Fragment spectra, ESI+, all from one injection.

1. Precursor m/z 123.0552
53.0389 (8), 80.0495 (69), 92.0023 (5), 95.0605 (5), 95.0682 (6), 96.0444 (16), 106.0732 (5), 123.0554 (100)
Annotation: Likely Nicotinamide, NC(=O)c1cccnc1 (C6H6N2O, [M+H]+). Likely class: Pyridines and derivatives. Eluted at 1354 s. CE 53.
Peaks: 53.0389 = C4H5+; 80.0495 = C5H6N+; 95.0605 = C5H7N2+; 96.0444 = C5H6NO+; 123.0554 = C6H7N2O+ (precursor)
Candidates for C6H6N2O [M+H]+, with the chance of each: 89% Nicotinamide, NC(=O)c1cccnc1; 4% Isonicotinamide, NC(=O)c1ccncc1; 7% something else

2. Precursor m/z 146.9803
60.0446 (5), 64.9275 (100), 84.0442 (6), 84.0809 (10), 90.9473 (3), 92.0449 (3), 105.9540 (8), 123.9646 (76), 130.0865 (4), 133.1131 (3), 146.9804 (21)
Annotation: Likely inorganic or metal-containing ion. Eluted at 1351 s. CE 53.

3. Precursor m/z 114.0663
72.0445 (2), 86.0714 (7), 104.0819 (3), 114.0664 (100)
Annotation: Likely Creatinine, CN1CC(=O)NC1=N (C4H7N3O, [M+H]+). Eluted at 1347 s. CE 53.
Peaks: 72.0445 = C3H6NO+; 86.0714 = C3H8N3+; 114.0664 = C4H8N3O+ (precursor)
Candidates, with the chance of each: 71% Creatinine, CN1CC(=O)NC1=N as [M+H]+; 5% Creatine, CN(CC(=O)O)C(=N)N as [M+H-H2O]+; 24% something else

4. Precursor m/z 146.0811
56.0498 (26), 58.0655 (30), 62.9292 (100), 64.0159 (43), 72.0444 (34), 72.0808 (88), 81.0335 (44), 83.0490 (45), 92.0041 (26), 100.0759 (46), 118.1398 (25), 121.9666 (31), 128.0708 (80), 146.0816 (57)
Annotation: Composition C6H12NO3+; not identified further. Eluted at 1354 s. CE 53.
Peaks: 56.0498 = C3H6N+; 58.0655 = C3H8N+; 72.0444 = C3H6NO+; 72.0808 = C4H10N+; 81.0335 = C5H5O+; 83.0490 = C5H7O+; 100.0759 = C5H10NO+; 128.0708 = C6H10NO2+; 146.0816 = C6H12NO3+ (precursor)

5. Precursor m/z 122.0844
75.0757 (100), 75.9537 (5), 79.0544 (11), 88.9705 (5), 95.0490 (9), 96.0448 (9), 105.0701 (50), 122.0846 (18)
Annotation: Low-mass fragments fit 79.0544 C6H7+. Eluted at 1348 s. CE 53.

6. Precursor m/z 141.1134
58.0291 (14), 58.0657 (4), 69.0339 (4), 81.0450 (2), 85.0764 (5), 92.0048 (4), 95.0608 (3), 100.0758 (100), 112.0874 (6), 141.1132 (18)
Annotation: Composition C6H13N4+; not identified further. Eluted at 1351 s. CE 53.

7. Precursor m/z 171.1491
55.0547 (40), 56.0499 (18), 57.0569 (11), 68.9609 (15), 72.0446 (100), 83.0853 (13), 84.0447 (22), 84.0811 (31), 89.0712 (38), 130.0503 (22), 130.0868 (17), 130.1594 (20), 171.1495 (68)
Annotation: [M+H]+ of C9H18N2O; best candidate, uncertain: 3-Cyclohexyl-1,1-dimethylurea, CN(C)C(=O)NC1CCCCC1. Eluted at 1354 s. CE 53.
Peaks: 55.0547 = C4H7+; 56.0499 = C3H6N+; 72.0446 = C3H6NO+; 83.0853 = C6H11+; 84.0447 = C4H6NO+; 84.0811 = C5H10N+; 89.0712 = C3H9N2O+; 171.1495 = C9H19N2O+ (precursor)
Candidates for C9H18N2O [M+H]+, with the chance of each: 61% 3-Cyclohexyl-1,1-dimethylurea, CN(C)C(=O)NC1CCCCC1; 10% N,N,4,4,6-pentamethyl-5,6-dihydro-1,3-oxazin-2-amine, CC1CC(C)(C)N=C(N(C)C)O1; 29% something else

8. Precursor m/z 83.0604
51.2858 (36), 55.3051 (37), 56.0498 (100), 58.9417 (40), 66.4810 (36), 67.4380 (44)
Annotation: Composition C4H7N2+; not identified further. This scan alone may not settle the call. Some main peaks are unassigned, so the spectrum may be mixed. Eluted at 1351 s. CE 53.

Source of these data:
Organism or sample type: Mus musculus
MS platform: Thermo Q Exactive Orbitrap
Time: 4 h after injection
Material: duodenum intestinal content
Treatment: vehicle (saline)
Run details: treatment group: Vehicle; chromatography: HILIC; Merck SeQuant ZIC-HILIC (150 x 2.1 mm, 5 µm); sample source: Intestinal content
Project: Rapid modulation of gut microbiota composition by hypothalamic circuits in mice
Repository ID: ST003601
